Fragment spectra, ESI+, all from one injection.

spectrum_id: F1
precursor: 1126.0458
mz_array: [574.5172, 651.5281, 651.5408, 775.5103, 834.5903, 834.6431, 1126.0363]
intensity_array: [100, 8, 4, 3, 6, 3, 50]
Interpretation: Ion formula C70H138N2NaO6+; adduct and structure open. Another ion of the same compound would help confirm this. Much of the strong signal is not assigned to this ion. RT = 7.2 min

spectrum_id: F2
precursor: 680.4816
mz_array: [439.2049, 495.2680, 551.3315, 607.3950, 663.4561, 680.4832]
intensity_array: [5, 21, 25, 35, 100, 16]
assignment: ["C26H32O4P+", "C30H40O4P+", "C34H48O4P+", null, "C42H64O4P+ (loss of NH3)", "C42H67NO4P+ precursor"]
Interpretation: Likely Tris(2,4-di-tert-butylphenyl)phosphate, CC(C)(C)c1ccc(OP(=O)(Oc2ccc(C(C)(C)C)cc2C(C)(C)C)Oc2ccc(C(C)(C)C)cc2C(C)(C)C)c(C(C)(C)C)c1 (C42H63O4P, [M+NH4]+). Class: Organic phosphoric acids and derivatives. (p = 0.73). RT = 7.6 min.
Ranked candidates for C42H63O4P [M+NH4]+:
- 0.73 Tris(2,4-di-tert-butylphenyl)phosphate, CC(C)(C)c1ccc(OP(=O)(Oc2ccc(C(C)(C)C)cc2C(C)(C)C)Oc2ccc(C(C)(C)C)cc2C(C)(C)C)c(C(C)(C)C)c1
- 0.04 tris(3,5-ditert-butylphenyl) phosphate, CC(C)(C)c1cc(OP(=O)(Oc2cc(C(C)(C)C)cc(C(C)(C)C)c2)Oc2cc(C(C)(C)C)cc(C(C)(C)C)c2)cc(C(C)(C)C)c1
- 0.23 something else

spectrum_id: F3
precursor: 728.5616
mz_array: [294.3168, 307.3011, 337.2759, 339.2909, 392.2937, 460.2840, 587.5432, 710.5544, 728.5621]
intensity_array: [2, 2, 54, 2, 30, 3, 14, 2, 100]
assignment: [null, "C21H39O+", null, null, null, "C23H43NO6P+", "C39H71O3+", null, "C41H79NO7P+ precursor"]
Interpretation: Tentatively the lipid PE O-36:3 (C41H78NO7P, [M+H]+). (p = 0.52). RT = 7.3 min

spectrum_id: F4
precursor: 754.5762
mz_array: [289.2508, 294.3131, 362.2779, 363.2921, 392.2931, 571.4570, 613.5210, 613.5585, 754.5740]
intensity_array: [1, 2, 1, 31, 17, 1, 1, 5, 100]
assignment: [null, null, null, "C26H37N+•", null, null, "C40H69O4+", "C41H73O3+", "C43H81NO7P+ precursor"]
Interpretation: Tentatively the lipid PE O-38:4 (C43H80NO7P, [M+H]+). (p = 0.59). RT = 7.6 min

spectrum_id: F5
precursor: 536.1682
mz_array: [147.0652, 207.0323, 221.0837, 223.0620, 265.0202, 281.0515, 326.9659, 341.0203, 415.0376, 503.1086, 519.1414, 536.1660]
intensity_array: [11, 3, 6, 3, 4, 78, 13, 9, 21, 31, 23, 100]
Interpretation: Reads as siloxane background ion. (p = 0.95). RT = 7.0 min

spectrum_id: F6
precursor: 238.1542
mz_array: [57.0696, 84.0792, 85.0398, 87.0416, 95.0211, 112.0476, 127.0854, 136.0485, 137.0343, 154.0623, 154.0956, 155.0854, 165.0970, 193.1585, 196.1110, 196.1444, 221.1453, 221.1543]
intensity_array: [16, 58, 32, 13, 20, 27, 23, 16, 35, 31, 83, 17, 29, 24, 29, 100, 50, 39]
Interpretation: Fragments with one fitting formula: 85.0398 C3H5N2O+, 57.0696 C4H9+. RT = 7.6 min

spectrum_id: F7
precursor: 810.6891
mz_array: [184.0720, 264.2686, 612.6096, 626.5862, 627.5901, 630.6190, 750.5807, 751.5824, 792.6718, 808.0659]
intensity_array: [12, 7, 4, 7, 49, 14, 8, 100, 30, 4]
assignment: ["C9H12O4+•", "C18H34N+", null, null, "C39H79O5+", "C42H80NO2+", null, null, "C48H90NO7+ (loss of H2O)", null]
Interpretation: Tentative composition C48H92NO8+. A better scan would help confirm this. (p = 0.77). RT = 7.8 min

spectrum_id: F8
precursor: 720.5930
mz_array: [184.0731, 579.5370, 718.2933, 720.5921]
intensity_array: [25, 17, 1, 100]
assignment: ["C5H15NO4P+", "C37H71O4+", null, "C40H83NO7P+ precursor"]
Interpretation: Likely the lipid PC O-32:0 (C40H82NO7P, [M+H]+). (p = 0.84). RT = 7.1 min

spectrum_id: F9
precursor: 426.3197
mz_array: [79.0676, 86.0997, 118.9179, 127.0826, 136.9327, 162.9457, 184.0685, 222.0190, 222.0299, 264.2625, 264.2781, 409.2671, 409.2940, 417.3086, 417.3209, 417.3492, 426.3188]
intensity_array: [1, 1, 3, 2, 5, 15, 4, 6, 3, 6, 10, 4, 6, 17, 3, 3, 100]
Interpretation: Tentative composition C24H44NO5+. A better scan would help confirm this. RT = 7.8 min

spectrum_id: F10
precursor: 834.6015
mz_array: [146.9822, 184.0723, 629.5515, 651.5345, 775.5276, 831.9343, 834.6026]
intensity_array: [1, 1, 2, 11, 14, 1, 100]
assignment: ["C2H5NaO4P+", null, null, null, "C43H77NaO8P+ (loss of C3H9N)", null, "C46H86NNaO8P+ precursor"]
Interpretation: Tentative composition C46H86NNaO8P+. (p = 0.59). RT = 7.2 min

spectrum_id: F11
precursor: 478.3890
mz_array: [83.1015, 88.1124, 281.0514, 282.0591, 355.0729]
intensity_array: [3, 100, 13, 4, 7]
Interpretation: Fragments with one fitting formula: 88.1124 C5H14N+. Formula candidates: C29H52NO4+ (score 0.23, explains 46%). RT = 7.6 min

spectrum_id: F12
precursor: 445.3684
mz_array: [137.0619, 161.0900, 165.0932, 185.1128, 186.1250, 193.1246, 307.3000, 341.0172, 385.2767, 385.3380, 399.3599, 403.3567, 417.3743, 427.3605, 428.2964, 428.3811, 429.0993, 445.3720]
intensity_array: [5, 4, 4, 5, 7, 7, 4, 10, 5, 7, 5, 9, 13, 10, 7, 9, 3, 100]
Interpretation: Losses from the precursor: C2H2O to 403.3567, CH2O2 to 399.3599. RT = 7.5 min

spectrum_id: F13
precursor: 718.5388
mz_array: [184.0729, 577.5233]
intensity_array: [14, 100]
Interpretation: Ion formula C39H77NO8P+; adduct and structure open. A better scan would help confirm this. RT = 6.9 min

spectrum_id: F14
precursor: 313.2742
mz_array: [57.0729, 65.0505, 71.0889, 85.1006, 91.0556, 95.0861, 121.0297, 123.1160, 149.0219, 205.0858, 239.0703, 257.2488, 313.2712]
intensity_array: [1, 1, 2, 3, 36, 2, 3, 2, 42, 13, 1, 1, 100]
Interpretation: Ion formula C19H37O3+; adduct and structure open. A better scan would help confirm this. RT = 7.9 min

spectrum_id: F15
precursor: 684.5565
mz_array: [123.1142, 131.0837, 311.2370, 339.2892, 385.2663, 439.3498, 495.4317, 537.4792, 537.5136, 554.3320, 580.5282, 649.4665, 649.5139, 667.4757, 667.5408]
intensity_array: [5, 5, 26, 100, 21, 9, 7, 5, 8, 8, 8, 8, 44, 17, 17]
assignment: [null, null, "C22H31O+", "C21H39O3+", null, null, null, null, null, null, "C36H70NO4+", null, null, null, null]
Interpretation: Tentative composition C43H74NO5+. RT = 7.6 min

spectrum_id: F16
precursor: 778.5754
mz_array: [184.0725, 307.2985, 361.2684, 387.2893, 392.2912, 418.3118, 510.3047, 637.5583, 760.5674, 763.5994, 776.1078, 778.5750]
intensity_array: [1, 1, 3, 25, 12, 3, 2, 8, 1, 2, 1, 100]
assignment: [null, null, null, "C25H39O3+", "C20H43NO4P+", "C29H40NO+", null, "C43H73O3+", null, null, null, "C45H81NO7P+ precursor"]
Interpretation: Tentatively the lipid PE O-40:6 (C45H80NO7P, [M+H]+). (p = 0.55). RT = 7.4 min

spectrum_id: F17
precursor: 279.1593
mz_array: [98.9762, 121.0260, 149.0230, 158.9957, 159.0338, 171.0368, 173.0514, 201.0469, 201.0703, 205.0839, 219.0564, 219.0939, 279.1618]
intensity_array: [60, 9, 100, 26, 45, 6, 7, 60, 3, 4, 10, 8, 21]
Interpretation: Likely calcium adduct ion: CaC10H27N2O4+. (p = 0.73). RT = 7.2 min

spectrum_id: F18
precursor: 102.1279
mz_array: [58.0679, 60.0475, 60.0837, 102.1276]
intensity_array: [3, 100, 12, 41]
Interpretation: Tentative composition C6H16N+. Much of the strong signal is not assigned to this ion. RT = 7.5 min

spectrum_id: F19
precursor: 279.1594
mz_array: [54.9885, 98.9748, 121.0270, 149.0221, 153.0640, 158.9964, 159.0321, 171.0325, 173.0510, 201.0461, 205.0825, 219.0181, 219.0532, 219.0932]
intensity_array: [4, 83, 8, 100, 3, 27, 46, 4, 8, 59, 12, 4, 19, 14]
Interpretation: Likely calcium adduct ion: CaC10H27N2O4+. (p = 0.73). RT = 7.5 min

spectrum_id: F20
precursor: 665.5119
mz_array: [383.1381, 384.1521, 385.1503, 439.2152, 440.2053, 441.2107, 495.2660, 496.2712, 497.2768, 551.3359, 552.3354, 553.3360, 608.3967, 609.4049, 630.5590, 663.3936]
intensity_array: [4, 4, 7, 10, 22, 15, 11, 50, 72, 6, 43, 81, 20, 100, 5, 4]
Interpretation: Ion formula C41H70NaO5+; adduct and structure open. Another ion of the same compound would help confirm this. RT = 7.6 min

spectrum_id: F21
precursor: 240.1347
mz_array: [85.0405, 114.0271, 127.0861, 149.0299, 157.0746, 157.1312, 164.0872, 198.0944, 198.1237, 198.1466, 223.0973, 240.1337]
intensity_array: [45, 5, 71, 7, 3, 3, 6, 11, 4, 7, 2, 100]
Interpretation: Fragments with one fitting formula: 85.0405 C3H5N2O+. Formula candidates: C11H18N3O3+ (score 0.15, explains 42%). RT = 7.8 min

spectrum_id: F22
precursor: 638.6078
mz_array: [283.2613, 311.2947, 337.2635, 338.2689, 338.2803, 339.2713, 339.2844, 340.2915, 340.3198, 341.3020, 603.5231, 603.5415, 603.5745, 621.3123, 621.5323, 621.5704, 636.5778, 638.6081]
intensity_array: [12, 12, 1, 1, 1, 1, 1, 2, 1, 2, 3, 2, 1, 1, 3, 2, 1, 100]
assignment: ["C18H35O2+", "C20H39O2+", null, "C20H36NO3+", null, null, null, null, "C21H42NO2+", null, null, null, "C40H75O3+ (loss of H2O + NH3)", null, null, null, null, "C40H80NO4+ precursor"]
Interpretation: Tentative composition C40H80NO4+. (p = 0.87). RT = 7.6 min

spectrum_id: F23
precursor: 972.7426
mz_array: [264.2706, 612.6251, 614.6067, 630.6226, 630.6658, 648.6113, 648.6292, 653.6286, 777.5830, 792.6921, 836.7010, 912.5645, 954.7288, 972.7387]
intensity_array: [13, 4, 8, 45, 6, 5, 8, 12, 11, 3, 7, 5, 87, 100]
assignment: [null, "C39H82NO3+", "C38H80NO4+", null, null, null, "C42H82NO3+", null, null, null, "C50H94NO8+", null, "C54H100NO12+ (loss of H2O)", "C54H102NO13+ precursor"]
Interpretation: Tentatively the lipid Hex2Cer 42:2;O2 (C54H101NO13, [M+H]+). (p = 0.55). RT = 7.7 min

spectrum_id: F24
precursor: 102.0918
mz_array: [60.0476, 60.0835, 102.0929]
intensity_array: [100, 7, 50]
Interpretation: Tentative composition C5H12NO+. Much of the strong signal is not assigned to this ion. RT = 7.8 min

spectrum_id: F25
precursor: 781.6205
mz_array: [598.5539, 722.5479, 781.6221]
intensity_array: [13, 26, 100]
assignment: [null, "C40H78NNaO6P+ (loss of C3H9N)", "C43H87N2NaO6P+ precursor"]
Interpretation: Ion C43H87N2NaO6P+, likely [M+Na]+ of C43H87N2O6P; structure open. (p = 0.95). RT = 7.2 min

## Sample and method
Species: Homo sapiens
Study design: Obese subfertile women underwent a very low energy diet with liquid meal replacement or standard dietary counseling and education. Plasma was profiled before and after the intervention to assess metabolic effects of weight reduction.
Material: plasma
Dataset: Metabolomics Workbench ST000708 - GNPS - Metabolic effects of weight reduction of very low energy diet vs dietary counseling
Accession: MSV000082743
